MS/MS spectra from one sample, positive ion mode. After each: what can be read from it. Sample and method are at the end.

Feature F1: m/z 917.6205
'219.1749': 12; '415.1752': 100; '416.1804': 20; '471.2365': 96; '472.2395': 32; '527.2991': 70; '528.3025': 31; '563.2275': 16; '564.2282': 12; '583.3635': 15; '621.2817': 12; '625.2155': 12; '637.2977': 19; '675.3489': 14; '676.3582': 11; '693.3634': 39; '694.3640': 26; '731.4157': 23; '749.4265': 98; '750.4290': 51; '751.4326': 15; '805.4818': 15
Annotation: Tentatively CC(C)(C)c1cc(CCC(=O)OCC(CO)(COC(=O)CCc2cc(C(C)(C)C)c(O)c(C(C)(C)C)c2)COC(=O)CCc2cc(C(C)(C)C)c(O)c(C(C)(C)C)c2)cc(C(C)(C)C)c1O or a related isomer (C56H84O10, [M+H]+). Observed at 648 s.
Assigned peaks: 219.1749 = C15H23O+; 415.1752 = C23H27O7+; 527.2991 = C31H43O7+; 563.2275 = C32H35O9+; 583.3635 = C35H51O7+; 637.2977 = C36H45O10+; 675.3489 = C40H51O9+; 693.3634 = C40H53O10+; 731.4157 = C44H59O9+; 749.4265 = C44H61O10+; 805.4818 = C48H69O10+
Structure candidates for C56H84O10 [M+H]+, most likely first: CC(C)(C)c1cc(CCC(=O)OCC(CO)(COC(=O)CCc2cc(C(C)(C)C)c(O)c(C(C)(C)C)c2)COC(=O)CCc2cc(C(C)(C)C)c(O)c(C(C)(C)C)c2)cc(C(C)(C)C)c1O: 0.38; something else: 0.62

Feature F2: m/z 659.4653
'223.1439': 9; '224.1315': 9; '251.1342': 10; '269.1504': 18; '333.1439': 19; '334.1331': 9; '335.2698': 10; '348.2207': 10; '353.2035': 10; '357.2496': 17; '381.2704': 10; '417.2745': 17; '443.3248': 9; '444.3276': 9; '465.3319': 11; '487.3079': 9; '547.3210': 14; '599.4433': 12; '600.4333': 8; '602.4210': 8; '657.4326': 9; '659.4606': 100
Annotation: C36H64N2NaO7+; most likely C36H64N2O7 as [M+Na]+. No structure assigned. A better scan would help confirm this. Observed at 624 s.
Assigned peaks: 251.1342 = C11H20N2NaO3+; 487.3079 = C27H44NaO6+; 659.4606 = C36H64N2NaO7+ (precursor)

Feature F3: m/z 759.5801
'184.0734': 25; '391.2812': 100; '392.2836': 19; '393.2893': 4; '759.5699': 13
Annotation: Best ion formula, uncertain: C44H80NaO8+. Observed at 630 s.

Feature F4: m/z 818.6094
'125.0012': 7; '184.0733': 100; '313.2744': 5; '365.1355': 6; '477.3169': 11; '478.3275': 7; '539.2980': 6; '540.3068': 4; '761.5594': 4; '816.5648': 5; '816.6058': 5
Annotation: Probably PC O-40:7, C48H84NO7P, as [M+H]+. Observed at 621 s.
Assigned peaks: 125.0012 = C2H6O4P+; 184.0733 = C5H15NO4P+; 313.2744 = C19H37O3+; 478.3275 = C24H49NO6P+; 540.3068 = C28H47NO7P+

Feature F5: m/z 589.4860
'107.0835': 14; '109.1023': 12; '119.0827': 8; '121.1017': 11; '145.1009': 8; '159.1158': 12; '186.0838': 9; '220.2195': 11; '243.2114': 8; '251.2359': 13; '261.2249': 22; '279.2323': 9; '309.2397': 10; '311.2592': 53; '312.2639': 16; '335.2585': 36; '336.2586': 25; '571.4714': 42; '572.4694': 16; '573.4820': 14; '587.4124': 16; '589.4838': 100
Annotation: C37H65O5+; most likely C37H64O5 as [M+H]+. No structure assigned. Class: Glycerolipids. Observed at 640 s.
Assigned peaks: 109.1023 = C8H13+; 121.1017 = C9H13+; 145.1009 = C11H13+; 159.1158 = C12H15+; 243.2114 = C18H27+; 251.2359 = C17H31O+; 279.2323 = C18H31O2+; 309.2397 = C19H33O3+; 311.2592 = C19H35O3+; 335.2585 = C21H35O3+; 571.4714 = C37H63O4+ (loss of H2O); 589.4838 = C37H65O5+ (precursor)

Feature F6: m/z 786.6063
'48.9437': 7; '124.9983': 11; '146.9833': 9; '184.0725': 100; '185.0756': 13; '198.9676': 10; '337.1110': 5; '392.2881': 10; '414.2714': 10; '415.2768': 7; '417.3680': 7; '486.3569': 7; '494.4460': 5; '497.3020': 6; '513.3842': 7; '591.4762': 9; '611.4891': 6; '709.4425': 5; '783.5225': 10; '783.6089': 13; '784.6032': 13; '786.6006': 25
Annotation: Best ion formula, uncertain: C44H85NO8P+. Class: Glycerophospholipids. Observed at 631 s.
Assigned peaks: 124.9983 = C2H6O4P+; 146.9833 = C4H4O4P+; 184.0725 = C5H15NO4P+; 392.2881 = C20H43NO4P+; 486.3569 = C23H53NO7P+; 786.6006 = C44H85NO8P+ (precursor)

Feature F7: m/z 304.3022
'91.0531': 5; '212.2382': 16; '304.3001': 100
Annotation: Composition C21H38N+; not identified further. Class: Benzene and substituted derivatives. A better scan would help confirm this. Observed at 653 s.
Assigned peaks: 91.0531 = C7H7+; 212.2382 = C14H30N+ (loss of C7H8); 304.3001 = C21H38N+ (precursor)

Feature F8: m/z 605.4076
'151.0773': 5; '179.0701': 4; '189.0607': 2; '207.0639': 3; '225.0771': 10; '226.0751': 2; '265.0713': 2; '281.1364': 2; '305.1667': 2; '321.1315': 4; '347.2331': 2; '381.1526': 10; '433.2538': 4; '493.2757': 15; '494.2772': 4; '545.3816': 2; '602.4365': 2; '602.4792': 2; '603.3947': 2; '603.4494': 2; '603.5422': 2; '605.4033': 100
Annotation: Best ion formula, uncertain: C33H58NaO8+. A better scan would help confirm this. Observed at 653 s.
Assigned peaks: 151.0773 = C9H11O2+; 225.0771 = C11H13O5+; 381.1526 = C17H26NaO8+; 433.2538 = C23H38NaO6+; 493.2757 = C25H42NaO8+; 545.3816 = C31H54NaO6+ (loss of C2H4O2); 605.4033 = C33H58NaO8+ (precursor)

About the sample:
Source: Cyanobacteria
Mass spectrometer: maXis
Preparation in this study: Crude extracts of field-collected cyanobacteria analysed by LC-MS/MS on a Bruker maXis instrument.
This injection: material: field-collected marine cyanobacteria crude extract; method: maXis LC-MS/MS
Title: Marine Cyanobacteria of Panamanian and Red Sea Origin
Keywords: cyanobacteria
